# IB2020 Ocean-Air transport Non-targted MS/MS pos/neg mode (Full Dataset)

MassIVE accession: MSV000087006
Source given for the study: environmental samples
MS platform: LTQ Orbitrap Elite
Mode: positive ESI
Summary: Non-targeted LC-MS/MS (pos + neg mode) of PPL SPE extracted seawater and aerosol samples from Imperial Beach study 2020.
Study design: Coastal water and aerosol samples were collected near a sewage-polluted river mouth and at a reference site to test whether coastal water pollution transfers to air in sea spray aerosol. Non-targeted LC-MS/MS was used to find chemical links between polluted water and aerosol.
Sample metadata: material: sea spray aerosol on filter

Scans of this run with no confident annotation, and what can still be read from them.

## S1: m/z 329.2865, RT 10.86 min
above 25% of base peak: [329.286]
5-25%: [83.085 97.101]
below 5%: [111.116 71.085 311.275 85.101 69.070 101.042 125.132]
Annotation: Fragments with one fitting formula: 111.116 C8H15+, 97.101 C7H13+, 83.085 C6H11+. Candidate ion formulas, none certain: C20H41OS+ 0.57. If right, neutral C20H40OS, [M+H]+. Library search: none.

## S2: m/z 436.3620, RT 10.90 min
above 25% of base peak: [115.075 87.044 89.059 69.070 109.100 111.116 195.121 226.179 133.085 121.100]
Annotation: Fragments with one fitting formula: 115.075 C6H11O2+, 89.059 C4H9O2+, 87.044 C4H7O2+. Commonly read as 89.059 (polyethylene glycol unit), though other structures fit. Candidate ion formulas, none certain: C23H50NO6+ 0.37. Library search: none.

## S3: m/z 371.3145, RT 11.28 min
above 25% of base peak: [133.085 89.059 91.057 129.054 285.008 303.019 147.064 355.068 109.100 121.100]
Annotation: Ion formula probably C22H43O4+.

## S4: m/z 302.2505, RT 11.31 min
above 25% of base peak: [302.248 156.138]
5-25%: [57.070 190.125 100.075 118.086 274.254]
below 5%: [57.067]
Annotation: Fragments with one fitting formula: 156.138 C9H18NO+, 100.075 C5H10NO+, 57.070 C4H9+. Candidate ion formulas, none certain: C17H36NOS+ 0.51. If right, neutral C17H35NOS, [M+H]+. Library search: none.

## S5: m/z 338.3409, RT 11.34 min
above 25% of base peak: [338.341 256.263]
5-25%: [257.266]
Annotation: [M+H]+ of C22H43NO; probably N-cyclohexylhexadecanamide, CCCCCCCCCCCCCCCC(=O)NC1CCCCC1 or a near isomer.
Ranked candidates for C22H43NO [M+H]+: N-cyclohexylhexadecanamide, CCCCCCCCCCCCCCCC(=O)NC1CCCCC1 (75%) | not listed (25%)

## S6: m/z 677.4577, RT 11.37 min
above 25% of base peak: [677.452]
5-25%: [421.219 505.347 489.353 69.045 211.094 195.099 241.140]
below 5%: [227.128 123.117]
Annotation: Fragments with one fitting formula: 123.117 C9H15+, 69.045 C3H5N2+. No formula scored well. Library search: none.

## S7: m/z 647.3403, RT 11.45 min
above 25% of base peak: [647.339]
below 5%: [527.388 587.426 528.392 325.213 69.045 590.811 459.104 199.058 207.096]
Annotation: Fragments with one fitting formula: 69.045 C3H5N2+. No formula scored well. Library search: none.

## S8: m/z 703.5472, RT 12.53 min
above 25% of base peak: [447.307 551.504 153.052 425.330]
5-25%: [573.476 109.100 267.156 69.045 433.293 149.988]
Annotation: Fragments with one fitting formula: 109.100 C8H13+, 69.045 C3H5N2+. No formula scored well. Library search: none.

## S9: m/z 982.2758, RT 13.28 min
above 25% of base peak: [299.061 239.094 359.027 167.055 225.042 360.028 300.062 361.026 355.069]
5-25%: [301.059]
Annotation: Likely siloxane background ion.

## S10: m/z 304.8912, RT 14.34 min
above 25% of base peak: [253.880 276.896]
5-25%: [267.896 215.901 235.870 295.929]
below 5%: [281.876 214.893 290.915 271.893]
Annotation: Likely inorganic or metal-containing ion.

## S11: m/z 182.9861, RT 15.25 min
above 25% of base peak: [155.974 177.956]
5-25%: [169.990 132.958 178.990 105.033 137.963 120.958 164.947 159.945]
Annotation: Likely inorganic or metal-containing ion.
